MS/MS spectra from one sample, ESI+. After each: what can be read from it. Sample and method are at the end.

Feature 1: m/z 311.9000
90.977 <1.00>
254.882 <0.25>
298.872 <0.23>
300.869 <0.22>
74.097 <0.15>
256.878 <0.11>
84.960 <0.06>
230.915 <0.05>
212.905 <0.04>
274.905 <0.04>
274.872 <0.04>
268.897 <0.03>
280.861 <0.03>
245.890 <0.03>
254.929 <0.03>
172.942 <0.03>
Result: Likely inorganic or metal-containing ion. Estimated probability 0.65. Retention 1.9 min.

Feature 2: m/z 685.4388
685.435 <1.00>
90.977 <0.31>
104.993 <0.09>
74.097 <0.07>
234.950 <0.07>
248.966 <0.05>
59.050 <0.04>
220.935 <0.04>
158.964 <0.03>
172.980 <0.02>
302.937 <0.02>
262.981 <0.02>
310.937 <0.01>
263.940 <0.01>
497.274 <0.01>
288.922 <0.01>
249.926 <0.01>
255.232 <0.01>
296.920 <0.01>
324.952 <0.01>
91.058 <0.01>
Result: Composition C42H63NaO4P+; not identified further. This ion alone may not settle the call. Retention 1.7 min.

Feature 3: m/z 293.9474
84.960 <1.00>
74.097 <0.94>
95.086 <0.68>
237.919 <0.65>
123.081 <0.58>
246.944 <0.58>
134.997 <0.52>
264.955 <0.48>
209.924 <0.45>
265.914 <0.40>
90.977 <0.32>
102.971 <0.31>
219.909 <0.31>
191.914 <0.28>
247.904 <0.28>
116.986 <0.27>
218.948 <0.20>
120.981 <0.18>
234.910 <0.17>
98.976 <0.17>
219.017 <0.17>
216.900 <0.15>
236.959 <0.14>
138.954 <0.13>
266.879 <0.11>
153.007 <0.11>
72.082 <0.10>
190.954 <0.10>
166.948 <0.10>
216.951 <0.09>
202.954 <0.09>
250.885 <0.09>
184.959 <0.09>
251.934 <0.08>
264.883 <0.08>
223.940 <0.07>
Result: Likely inorganic or metal-containing ion. Estimated probability 0.80. Retention 1.8 min.

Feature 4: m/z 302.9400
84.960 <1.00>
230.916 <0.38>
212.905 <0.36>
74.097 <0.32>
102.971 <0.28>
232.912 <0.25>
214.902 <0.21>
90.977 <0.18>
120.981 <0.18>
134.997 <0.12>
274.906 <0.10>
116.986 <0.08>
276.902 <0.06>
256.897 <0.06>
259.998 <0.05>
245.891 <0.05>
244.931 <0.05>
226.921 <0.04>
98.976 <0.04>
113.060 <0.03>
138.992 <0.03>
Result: Likely inorganic or metal-containing ion. Estimated probability 0.80. Retention 1.8 min.

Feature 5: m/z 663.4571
439.203 <1.00> C26H32O4P+
495.266 <0.95> C30H40O4P+
383.140 <0.43> C22H24O4P+
496.269 <0.40>
440.206 <0.32>
90.977 <0.25>
57.071 <0.13> C4H9+
384.144 <0.12>
327.078 <0.11>
74.097 <0.08>
497.272 <0.08>
234.950 <0.07>
59.050 <0.06> C3H7O+
441.209 <0.06>
220.935 <0.05>
104.993 <0.04>
551.328 <0.03>
Result: [M+H]+ of C42H63O4P; probably Tris(2,4-di-tert-butylphenyl)phosphate, CC(C)(C)c1ccc(OP(=O)(Oc2ccc(C(C)(C)C)cc2C(C)(C)C)Oc2ccc(C(C)(C)C)cc2C(C)(C)C)c(C(C)(C)C)c1 or a near isomer. Likely class: Organic phosphoric acids and derivatives. Estimated probability 0.76. Retention 1.7 min.
Ranked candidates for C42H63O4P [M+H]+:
- Tris(2,4-di-tert-butylphenyl)phosphate, CC(C)(C)c1ccc(OP(=O)(Oc2ccc(C(C)(C)C)cc2C(C)(C)C)Oc2ccc(C(C)(C)C)cc2C(C)(C)C)c(C(C)(C)C)c1 (41%)
- tris(3,5-ditert-butylphenyl) phosphate, CC(C)(C)c1cc(OP(=O)(Oc2cc(C(C)(C)C)cc(C(C)(C)C)c2)Oc2cc(C(C)(C)C)cc(C(C)(C)C)c2)cc(C(C)(C)C)c1 (3%)
- something else (56%)

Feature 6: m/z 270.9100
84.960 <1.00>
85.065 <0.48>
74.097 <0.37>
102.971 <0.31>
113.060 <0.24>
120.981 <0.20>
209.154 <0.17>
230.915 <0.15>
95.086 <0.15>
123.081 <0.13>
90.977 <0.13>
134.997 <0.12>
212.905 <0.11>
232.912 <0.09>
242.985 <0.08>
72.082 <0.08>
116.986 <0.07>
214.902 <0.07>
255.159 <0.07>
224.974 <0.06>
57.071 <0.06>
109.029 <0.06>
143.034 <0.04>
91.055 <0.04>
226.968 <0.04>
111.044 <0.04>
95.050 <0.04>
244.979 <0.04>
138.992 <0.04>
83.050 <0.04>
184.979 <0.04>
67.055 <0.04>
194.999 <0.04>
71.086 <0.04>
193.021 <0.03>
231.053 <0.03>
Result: Fragments with one fitting formula: 57.071 C4H9+. No confident formula. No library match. Retention 1.9 min.

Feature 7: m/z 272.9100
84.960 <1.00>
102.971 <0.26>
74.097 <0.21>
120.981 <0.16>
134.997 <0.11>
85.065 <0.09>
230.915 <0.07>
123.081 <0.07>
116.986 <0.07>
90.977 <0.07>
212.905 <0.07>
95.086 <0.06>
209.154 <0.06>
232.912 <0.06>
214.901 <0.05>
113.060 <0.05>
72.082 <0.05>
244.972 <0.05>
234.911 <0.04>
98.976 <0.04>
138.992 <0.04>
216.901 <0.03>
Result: No confident formula. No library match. Retention 1.8 min.

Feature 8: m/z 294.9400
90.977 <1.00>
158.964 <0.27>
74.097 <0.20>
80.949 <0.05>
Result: Likely inorganic or metal-containing ion. Estimated probability 0.80. Retention 2.1 min.

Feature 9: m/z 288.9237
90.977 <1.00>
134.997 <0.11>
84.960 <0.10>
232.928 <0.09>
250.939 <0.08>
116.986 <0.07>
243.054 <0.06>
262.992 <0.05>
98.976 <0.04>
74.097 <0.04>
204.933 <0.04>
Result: Likely inorganic or metal-containing ion. Estimated probability 0.65. Retention 1.7 min.

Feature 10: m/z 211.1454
74.097 <1.00> C4H12N+
211.144 <0.25> precursor
119.976 <0.19>
100.959 <0.19>
70.066 <0.13> C4H8N+
162.959 <0.11>
149.972 <0.09>
163.965 <0.07>
84.960 <0.07>
86.097 <0.05> C5H12N+
134.963 <0.05>
118.969 <0.05>
134.997 <0.05>
75.100 <0.05>
183.149 <0.04> C10H19N2O+ loss of CO
166.985 <0.04>
116.952 <0.03>
163.988 <0.03>
121.973 <0.03>
152.970 <0.03>
Result: Ion C11H19N2O2+, likely [M+H]+ of C11H18N2O2; structure open. This scan alone may not settle the call. Estimated probability 0.89. Retention 2.0 min.
Ranked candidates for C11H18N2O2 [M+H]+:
- Cyclo(proline-leucine), CC(C)CC1NC(=O)C2CCCN2C1=O (14%)
- something else (86%)

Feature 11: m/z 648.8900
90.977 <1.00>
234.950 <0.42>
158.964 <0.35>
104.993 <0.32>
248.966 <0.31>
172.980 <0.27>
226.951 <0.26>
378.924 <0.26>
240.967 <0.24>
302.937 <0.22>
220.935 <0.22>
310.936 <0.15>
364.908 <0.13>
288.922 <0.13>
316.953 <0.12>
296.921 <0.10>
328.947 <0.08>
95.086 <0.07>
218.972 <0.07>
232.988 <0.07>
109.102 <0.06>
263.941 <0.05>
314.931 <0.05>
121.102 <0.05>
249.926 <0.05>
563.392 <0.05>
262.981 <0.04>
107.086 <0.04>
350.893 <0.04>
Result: Likely inorganic or metal-containing ion. Estimated probability 0.65. Retention 1.7 min.

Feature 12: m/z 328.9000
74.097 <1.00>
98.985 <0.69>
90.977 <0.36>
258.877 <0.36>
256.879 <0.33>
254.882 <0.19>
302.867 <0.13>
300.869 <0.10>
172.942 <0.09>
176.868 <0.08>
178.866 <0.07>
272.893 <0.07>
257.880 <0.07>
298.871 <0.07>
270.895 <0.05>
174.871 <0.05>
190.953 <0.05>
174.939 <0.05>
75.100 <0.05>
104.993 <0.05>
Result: Likely inorganic or metal-containing ion. Estimated probability 0.80. Retention 2.0 min.

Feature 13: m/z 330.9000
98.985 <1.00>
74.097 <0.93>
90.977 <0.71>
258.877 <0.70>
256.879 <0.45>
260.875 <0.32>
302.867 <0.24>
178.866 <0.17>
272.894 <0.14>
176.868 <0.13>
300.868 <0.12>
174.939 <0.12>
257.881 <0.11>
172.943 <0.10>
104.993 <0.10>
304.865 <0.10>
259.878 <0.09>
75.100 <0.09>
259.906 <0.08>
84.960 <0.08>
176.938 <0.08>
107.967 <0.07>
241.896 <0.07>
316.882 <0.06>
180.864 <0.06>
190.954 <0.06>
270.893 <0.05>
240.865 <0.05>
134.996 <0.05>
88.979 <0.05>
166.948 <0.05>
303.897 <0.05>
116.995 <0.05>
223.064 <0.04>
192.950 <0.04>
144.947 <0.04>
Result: Likely inorganic or metal-containing ion. Estimated probability 0.80. Retention 2.0 min.

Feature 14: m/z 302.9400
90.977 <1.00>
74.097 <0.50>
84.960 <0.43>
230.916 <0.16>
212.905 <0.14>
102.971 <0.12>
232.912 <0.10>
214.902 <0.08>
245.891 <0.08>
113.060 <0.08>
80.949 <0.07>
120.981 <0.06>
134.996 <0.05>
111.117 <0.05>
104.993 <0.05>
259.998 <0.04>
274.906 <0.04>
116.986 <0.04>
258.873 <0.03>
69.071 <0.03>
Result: Likely inorganic or metal-containing ion. Estimated probability 0.80. Retention 2.0 min.

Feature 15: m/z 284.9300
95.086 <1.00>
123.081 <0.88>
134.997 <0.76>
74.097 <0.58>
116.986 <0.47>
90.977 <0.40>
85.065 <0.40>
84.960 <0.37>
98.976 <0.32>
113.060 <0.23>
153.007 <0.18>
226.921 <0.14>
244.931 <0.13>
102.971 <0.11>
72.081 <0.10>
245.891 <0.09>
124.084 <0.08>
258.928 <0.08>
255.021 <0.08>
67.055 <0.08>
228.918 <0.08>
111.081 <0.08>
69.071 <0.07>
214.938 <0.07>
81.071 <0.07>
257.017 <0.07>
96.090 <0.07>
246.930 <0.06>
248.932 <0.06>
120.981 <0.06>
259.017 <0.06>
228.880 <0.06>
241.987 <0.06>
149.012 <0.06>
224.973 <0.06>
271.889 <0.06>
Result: Fragments with one fitting formula: 81.071 C6H9+, 74.097 C4H12N+, 72.081 C4H10N+, 69.071 C5H9+, 67.055 C5H7+. No confident formula. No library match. Retention 1.9 min.

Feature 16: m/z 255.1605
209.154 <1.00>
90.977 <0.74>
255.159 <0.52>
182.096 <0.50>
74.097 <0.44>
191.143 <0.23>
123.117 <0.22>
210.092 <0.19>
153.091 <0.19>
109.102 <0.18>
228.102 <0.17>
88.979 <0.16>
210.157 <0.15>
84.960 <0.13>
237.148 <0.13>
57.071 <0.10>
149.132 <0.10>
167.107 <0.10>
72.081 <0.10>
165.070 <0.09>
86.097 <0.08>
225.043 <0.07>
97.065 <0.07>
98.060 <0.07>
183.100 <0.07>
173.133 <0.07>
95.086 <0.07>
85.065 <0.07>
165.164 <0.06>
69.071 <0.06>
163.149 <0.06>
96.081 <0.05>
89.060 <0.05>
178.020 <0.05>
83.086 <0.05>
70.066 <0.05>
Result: Ion formula probably C14H23O4+. This scan alone may not settle the call. Retention 2.0 min.

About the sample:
Species: Theonella swinhoei
Mass spectrometer: Q Exactive
Strain: yellow chemotype
Title: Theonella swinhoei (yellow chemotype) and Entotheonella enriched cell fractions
